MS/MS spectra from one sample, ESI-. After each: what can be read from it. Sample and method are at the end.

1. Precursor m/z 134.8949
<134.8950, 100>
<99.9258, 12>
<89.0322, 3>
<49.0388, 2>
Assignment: Likely inorganic or metal-containing ion. This scan alone may not settle the call. (p = 0.78). Elutes at 892 s. Collision energy 77.

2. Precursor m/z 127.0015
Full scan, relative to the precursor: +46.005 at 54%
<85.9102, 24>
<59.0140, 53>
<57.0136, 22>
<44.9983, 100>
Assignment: Probably not a sample metabolite as such: salt cluster ion, C3H4O4Na-. (p = 0.96). Elutes at 892 s. Collision energy 77.

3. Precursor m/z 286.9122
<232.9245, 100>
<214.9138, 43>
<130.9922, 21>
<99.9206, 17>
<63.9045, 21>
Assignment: Likely inorganic or metal-containing ion. (p = 0.65). Elutes at 893 s. Collision energy 77.

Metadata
Sample origin: Escherichia coli
MS platform: Thermo Orbitrap Exploris 240
Sample metadata: time: 4 h; material: bacterial cell pellet; strain: clinical isolate; dose: 4x MIC
Title: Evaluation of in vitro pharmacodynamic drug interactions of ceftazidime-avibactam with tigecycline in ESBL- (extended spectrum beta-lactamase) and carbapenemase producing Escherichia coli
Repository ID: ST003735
